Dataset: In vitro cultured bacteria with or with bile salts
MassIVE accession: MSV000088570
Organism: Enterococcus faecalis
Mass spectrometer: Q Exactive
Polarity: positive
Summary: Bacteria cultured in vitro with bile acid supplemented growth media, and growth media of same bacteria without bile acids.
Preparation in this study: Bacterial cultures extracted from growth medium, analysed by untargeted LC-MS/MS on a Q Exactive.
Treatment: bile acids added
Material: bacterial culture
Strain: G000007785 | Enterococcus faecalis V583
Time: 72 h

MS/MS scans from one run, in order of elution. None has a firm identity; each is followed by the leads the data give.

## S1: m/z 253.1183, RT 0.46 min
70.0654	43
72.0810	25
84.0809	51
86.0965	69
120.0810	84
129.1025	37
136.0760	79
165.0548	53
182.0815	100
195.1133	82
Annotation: Tentatively H-Phe-Ser-OH, NC(Cc1ccccc1)C(=O)NC(CO)C(=O)O or a related isomer (C12H16N2O4, [M+H]+). Likely class: Carboxylic acids and derivatives.
Candidates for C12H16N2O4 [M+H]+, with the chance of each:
- H-Phe-Ser-OH, NC(Cc1ccccc1)C(=O)NC(CO)C(=O)O (40%)
- CC(N)C(=O)NC(Cc1ccc(O)cc1)C(=O)O (7%)
- none of these (53%)
Annotated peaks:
- 70.0654: C4H8N+ (loss of C8H9NO4)
- 72.0810: C4H10N+ (loss of C8H7NO4)
- 84.0809: C5H10N+ (loss of C7H7NO4)
- 86.0965: C5H12N+ (loss of C7H5NO4)
- 120.0810: C8H10N+ (loss of C4H7NO4)
- 129.1025: C6H13N2O+ (loss of C6H4O3)
- 136.0760: C8H10NO+ (loss of C4H7NO3)
- 165.0548: C9H9O3+ (loss of C3H8N2O)
- 182.0815: C9H12NO3+ (loss of C3H5NO)
- 195.1133: C10H15N2O2+ (loss of C2H2O2)

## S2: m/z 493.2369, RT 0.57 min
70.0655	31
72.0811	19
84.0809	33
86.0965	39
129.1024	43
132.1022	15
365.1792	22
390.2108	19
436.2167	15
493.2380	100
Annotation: Likely formula C20H34N6O7 ([M+Na]+, ion C20H34N6NaO7+). Another ion of the same compound would help confirm this.
Annotated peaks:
- 70.0655: C4H8N+
- 72.0811: C4H10N+
- 84.0809: C5H10N+
- 86.0965: C5H12N+
- 129.1024: C6H13N2O+
- 132.1022: C6H14NO2+
- 390.2108: C17H29N5NaO4+ (loss of C3H5NO3)
- 436.2167: C18H31N5NaO6+ (loss of C2H3NO)
- 493.2380: C20H34N6NaO7+ precursor

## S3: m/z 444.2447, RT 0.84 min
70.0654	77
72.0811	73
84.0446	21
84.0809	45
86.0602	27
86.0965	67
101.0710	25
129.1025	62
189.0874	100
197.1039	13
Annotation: Likely formula C19H33N5O7 ([M+H]+, ion C19H34N5O7+).
Annotated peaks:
- 70.0654: C4H8N+
- 72.0811: C4H10N+
- 84.0446: C4H6NO+
- 84.0809: C5H10N+
- 86.0602: C4H8NO+
- 86.0965: C5H12N+
- 101.0710: C4H9N2O+
- 129.1025: C6H13N2O+
- 189.0874: C7H13N2O4+
- 197.1039: C8H13N4O2+

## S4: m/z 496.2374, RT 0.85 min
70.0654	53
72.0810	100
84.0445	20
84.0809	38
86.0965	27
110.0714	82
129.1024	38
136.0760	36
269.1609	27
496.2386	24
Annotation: Low-mass fragments fit 136.0760 C8H10NO+, 129.1024 C6H13N2O+, 110.0714 C5H8N3+, 86.0965 C5H12N+, 84.0809 C5H10N+, 84.0445 C4H6NO+, 72.0810 C4H10N+, 70.0654 C4H8N+. Possible markers: 136.0760 (tyrosine immonium), 110.0714 (histidine immonium), 86.0965 (leucine or isoleucine immonium).

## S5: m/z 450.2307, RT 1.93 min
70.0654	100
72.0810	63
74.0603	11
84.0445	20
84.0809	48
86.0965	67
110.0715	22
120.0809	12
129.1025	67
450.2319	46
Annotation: Low-mass fragments fit 129.1025 C6H13N2O+, 120.0809 C8H10N+, 110.0715 C5H8N3+, 86.0965 C5H12N+, 84.0809 C5H10N+, 84.0445 C4H6NO+, 74.0603 C3H8NO+, 72.0810 C4H10N+, 70.0654 C4H8N+. Possible markers: 110.0715 (histidine immonium), 86.0965 (leucine or isoleucine immonium), 84.0809 (lysine or pipecolate immonium). Tentative formulas, best first: C16H32N7O8+ 0.10.

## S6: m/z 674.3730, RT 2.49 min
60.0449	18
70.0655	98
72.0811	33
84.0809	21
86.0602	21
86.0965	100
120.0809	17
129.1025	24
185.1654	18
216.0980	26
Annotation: Low-mass fragments fit 129.1025 C6H13N2O+, 120.0809 C8H10N+, 86.0965 C5H12N+, 86.0602 C4H8NO+, 84.0809 C5H10N+, 72.0811 C4H10N+, 70.0655 C4H8N+, 60.0449 C2H6NO+. Possible markers: 120.0809 (phenylalanine immonium), 86.0965 (leucine or isoleucine immonium), 84.0809 (lysine or pipecolate immonium).

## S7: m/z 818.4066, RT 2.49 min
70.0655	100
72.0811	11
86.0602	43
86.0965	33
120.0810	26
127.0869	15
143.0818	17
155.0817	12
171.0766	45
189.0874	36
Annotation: Low-mass fragments fit 171.0766 C7H11N2O3+, 155.0817 C7H11N2O2+, 143.0818 C6H11N2O2+, 127.0869 C6H11N2O+, 120.0810 C8H10N+, 86.0965 C5H12N+, 86.0602 C4H8NO+, 72.0811 C4H10N+, 70.0655 C4H8N+. Possible markers: 120.0810 (phenylalanine immonium), 86.0965 (leucine or isoleucine immonium), 70.0655 (proline immonium).

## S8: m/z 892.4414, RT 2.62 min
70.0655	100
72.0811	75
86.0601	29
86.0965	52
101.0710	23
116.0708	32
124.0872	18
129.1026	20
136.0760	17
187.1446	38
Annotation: Low-mass fragments fit 136.0760 C8H10NO+, 129.1026 C6H13N2O+, 124.0872 C6H10N3+, 116.0708 C5H10NO2+, 101.0710 C4H9N2O+, 86.0965 C5H12N+, 86.0601 C4H8NO+, 72.0811 C4H10N+, 70.0655 C4H8N+. Possible markers: 136.0760 (tyrosine immonium), 86.0965 (leucine or isoleucine immonium), 70.0655 (proline immonium).

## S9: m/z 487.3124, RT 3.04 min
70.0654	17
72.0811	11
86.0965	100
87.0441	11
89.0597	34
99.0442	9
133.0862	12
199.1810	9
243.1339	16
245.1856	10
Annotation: Likely formula C23H42N4O7 ([M+H]+, ion C23H43N4O7+).
Annotated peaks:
- 70.0654: C4H8N+
- 72.0811: C4H10N+
- 86.0965: C5H12N+
- 87.0441: C4H7O2+
- 89.0597: C4H9O2+
- 99.0442: C5H7O2+
- 133.0862: C6H13O3+
- 199.1810: C11H23N2O+
- 243.1339: C11H19N2O4+
- 245.1856: C12H25N2O3+

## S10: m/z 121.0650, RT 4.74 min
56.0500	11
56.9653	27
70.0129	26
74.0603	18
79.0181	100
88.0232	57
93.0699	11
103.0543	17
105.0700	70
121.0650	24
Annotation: The ion is C8H9O+.

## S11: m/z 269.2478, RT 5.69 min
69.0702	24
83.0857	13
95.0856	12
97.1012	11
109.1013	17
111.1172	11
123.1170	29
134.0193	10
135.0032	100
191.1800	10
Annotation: Tentative composition C17H33O2+.
Annotated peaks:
- 69.0702: C5H9+
- 83.0857: C6H11+ (loss of C11H22O2)
- 95.0856: C7H11+ (loss of C10H22O2)
- 97.1012: C7H13+ (loss of C10H20O2)
- 109.1013: C8H13+ (loss of C9H20O2)
- 111.1172: C8H15+ (loss of C9H18O2)
- 123.1170: C9H15+ (loss of C8H18O2)
- 191.1800: C14H23+ (loss of C3H10O2)

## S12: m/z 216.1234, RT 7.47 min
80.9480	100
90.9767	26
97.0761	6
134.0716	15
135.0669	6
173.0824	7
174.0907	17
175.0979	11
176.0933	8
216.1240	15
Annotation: Low-mass fragments fit 173.0824 C9H9N4+, 135.0669 C6H7N4+, 134.0716 C7H8N3+, 97.0761 C5H9N2+.
